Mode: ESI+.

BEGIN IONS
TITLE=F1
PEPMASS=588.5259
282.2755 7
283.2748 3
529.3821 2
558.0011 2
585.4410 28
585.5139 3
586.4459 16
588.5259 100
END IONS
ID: The ion is C36H71NNaO3+. Another ion of the same compound would help confirm this. It comes off at 590 s.

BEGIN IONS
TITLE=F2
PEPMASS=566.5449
224.2355 1
236.2340 8 C16H30N+
237.2375 1
252.2653 11 C17H34N+
253.2691 2
254.2446 2
264.2652 100 C18H34N+
265.2686 20
266.2721 2
282.2755 18 C18H36NO+
283.2794 4
284.2898 2
530.5212 1
548.5347 3
549.5392 2
END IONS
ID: A weak lead: Cer 36:1;O2, C36H71NO3, [M+H]+. It comes off at 591 s.

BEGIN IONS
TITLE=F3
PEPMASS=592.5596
135.1139 3
236.2330 8
237.2356 3
250.2503 12 C17H32N+
251.2533 4
252.2655 4 C17H34N+
254.2441 3
262.2494 100 C18H32N+
263.2542 17
264.2662 26 C18H34N+
265.2661 9
280.2608 17 C18H34NO+
281.2646 4
282.2763 5 C18H36NO+
310.3100 3
312.3178 5
544.5430 3
556.5420 2
574.5485 9 C38H72NO2+
575.5561 3
590.5345 4
END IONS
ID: A weak lead: Cer 38:2;O2, C38H73NO3, [M+H]+. It comes off at 595 s.

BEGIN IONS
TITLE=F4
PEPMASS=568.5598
95.0839 3
109.0994 5 C8H13+
236.2348 4
240.2686 2
252.2649 7
254.2793 8
264.2660 78 C18H34N+
265.2695 14
266.2810 33 C18H36N+
267.2836 10
282.2744 15
283.2781 3
284.2913 100 C18H38NO+
285.2958 18
286.2976 3
302.3019 9 C18H40NO2+
532.5362 6
533.5471 4
550.5492 69 C36H72NO2+
551.5540 32
552.5598 6
568.5626 8 C36H74NO3+ precursor
END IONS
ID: Probably Cer 36:0;O2, C36H73NO3, as [M+H]+. It comes off at 597 s.

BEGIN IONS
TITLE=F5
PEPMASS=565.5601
264.2661 3
281.2915 15 C18H37N2+
282.2756 100 C18H36NO+
283.2789 19
284.2871 3
299.3023 26 C18H39N2O+
300.3055 4
309.3238 15 C20H41N2+
310.3064 98 C20H40NO+
311.3095 22
312.3151 2
327.3330 22 C20H43N2O+
328.3371 5
565.5606 9 C36H73N2O2+ precursor
END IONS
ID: Likely N-[2-(hexadecanoylamino)ethyl]octadecanamide, CCCCCCCCCCCCCCCCCC(=O)NCCNC(=O)CCCCCCCCCCCCCCC or a close isomer (C36H72N2O2, [M+H]+). Class: Fatty Acyls. It comes off at 606 s.
Candidates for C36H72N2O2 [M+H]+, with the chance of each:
73% N-[2-(hexadecanoylamino)ethyl]octadecanamide, CCCCCCCCCCCCCCCCCC(=O)NCCNC(=O)CCCCCCCCCCCCCCC
27% other

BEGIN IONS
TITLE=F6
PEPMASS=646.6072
250.2499 2
252.2649 11
253.2692 2
262.2495 18 C18H32N+
263.2529 3
264.2651 100 C18H34N+
265.2686 20
266.2717 2
280.2597 4
282.2759 19 C18H36NO+
283.2786 3
610.5848 3
611.5881 1
628.5964 9 C42H78NO2+
629.5997 4
END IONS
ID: A weak lead: Cer 42:3;O2, C42H79NO3, [M+H]+. It comes off at 617 s.

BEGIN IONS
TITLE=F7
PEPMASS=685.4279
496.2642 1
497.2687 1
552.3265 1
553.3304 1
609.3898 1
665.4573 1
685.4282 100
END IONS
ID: Tentative composition C42H63NaO4P+. Another ion of the same compound would help confirm this. It comes off at 624 s.

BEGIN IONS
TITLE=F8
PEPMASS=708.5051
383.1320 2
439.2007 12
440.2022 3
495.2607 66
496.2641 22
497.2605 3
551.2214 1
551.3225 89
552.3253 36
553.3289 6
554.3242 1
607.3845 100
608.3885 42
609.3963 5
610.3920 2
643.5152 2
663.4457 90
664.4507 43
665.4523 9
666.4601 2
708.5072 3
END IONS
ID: Neutral losses: C2H7N to 663.4457. Formula candidates: C40H70NO9+ (93% of fragment height). It comes off at 624 s.

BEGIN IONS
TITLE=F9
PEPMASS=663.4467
251.0457 1
278.2814 1
307.1055 1
327.0701 1
363.1641 2
383.1356 7 C22H24O4P+
384.1352 1
439.1986 31 C26H32O4P+
440.2004 9
441.2062 2
495.2609 100 C30H40O4P+
496.2628 32
497.2657 4
498.2743 1
551.3220 77 C34H48O4P+
552.3253 32
553.3273 4
607.3842 42 C38H56O4P+
608.3875 21
609.3919 4
663.4475 18 C42H64O4P+ precursor
END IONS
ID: Likely Tris(2,4-di-tert-butylphenyl)phosphate, CC(C)(C)c1ccc(OP(=O)(Oc2ccc(C(C)(C)C)cc2C(C)(C)C)Oc2ccc(C(C)(C)C)cc2C(C)(C)C)c(C(C)(C)C)c1 (C42H63O4P, [M+H]+). Class: Organic phosphoric acids and derivatives. It comes off at 624 s.
Candidates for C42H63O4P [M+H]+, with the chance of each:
84% Tris(2,4-di-tert-butylphenyl)phosphate, CC(C)(C)c1ccc(OP(=O)(Oc2ccc(C(C)(C)C)cc2C(C)(C)C)Oc2ccc(C(C)(C)C)cc2C(C)(C)C)c(C(C)(C)C)c1
16% other

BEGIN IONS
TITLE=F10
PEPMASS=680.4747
363.1678 2
383.1321 3
439.1990 18 C26H32O4P+
440.2019 6
495.2600 86 C30H40O4P+
496.2640 27
497.2656 4
551.3229 100 C34H48O4P+
552.3259 41
553.3274 6
607.3851 91 C38H56O4P+
608.3881 36
609.3923 7
610.3916 1
663.4468 55 C42H64O4P+
664.4482 25
665.4513 7
END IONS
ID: Tentative composition C42H67NO4P+. Class: Organic phosphoric acids and derivatives. A better scan would help confirm this. It comes off at 625 s.

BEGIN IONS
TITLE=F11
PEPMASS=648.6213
252.2657 10 C17H34N+
253.2681 2
262.2503 2
264.2650 100 C18H34N+
265.2683 21
266.2728 1
282.2756 20 C18H36NO+
283.2773 4
612.6000 2
630.6121 8 C42H80NO2+
631.6138 4
END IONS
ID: A weak lead: Cer 42:2;O2, C42H81NO3, [M+H]+. It comes off at 637 s.

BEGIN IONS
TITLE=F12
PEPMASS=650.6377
252.2657 13 C17H34N+
253.2681 3
264.2654 100 C18H34N+
265.2679 24
266.2778 2
282.2766 19 C18H36NO+
283.2803 5
368.3838 3
369.3870 2
614.6230 2
632.6232 9
633.6360 3
647.4522 2
END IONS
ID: Probably Cer 42:1;O2, C42H83NO3, as [M+H]+. It comes off at 660 s.

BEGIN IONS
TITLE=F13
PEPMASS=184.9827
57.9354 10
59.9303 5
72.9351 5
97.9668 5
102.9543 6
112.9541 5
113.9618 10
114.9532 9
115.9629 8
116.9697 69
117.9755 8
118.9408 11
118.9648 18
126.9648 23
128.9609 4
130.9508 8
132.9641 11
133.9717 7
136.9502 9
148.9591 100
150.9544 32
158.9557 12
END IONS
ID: Reads as inorganic or metal-containing ion. It comes off at 732 s.

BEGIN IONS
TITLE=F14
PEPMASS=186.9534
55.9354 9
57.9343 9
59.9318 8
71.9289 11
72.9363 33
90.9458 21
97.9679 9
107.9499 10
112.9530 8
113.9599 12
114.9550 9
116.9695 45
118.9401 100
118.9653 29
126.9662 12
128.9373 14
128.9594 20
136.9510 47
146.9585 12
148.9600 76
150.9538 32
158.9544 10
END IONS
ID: Reads as inorganic or metal-containing ion. It comes off at 740 s.

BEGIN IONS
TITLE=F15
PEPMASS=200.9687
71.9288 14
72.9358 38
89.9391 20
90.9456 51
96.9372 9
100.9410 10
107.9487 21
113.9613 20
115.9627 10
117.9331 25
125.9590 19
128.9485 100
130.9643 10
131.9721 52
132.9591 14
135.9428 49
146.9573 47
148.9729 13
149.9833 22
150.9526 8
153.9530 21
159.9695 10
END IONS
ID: Reads as inorganic or metal-containing ion. It comes off at 746 s.

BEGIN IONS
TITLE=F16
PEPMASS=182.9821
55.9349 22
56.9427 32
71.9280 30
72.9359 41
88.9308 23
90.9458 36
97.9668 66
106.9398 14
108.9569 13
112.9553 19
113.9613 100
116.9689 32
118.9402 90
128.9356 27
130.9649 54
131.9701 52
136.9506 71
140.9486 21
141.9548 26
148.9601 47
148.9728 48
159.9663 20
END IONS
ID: Reads as inorganic or metal-containing ion. It comes off at 749 s.

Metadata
Species: Homo sapiens
Acquired on: impact
Run details: material: intestinal biopsy; clinical group: inflammatory bowel disease
MassIVE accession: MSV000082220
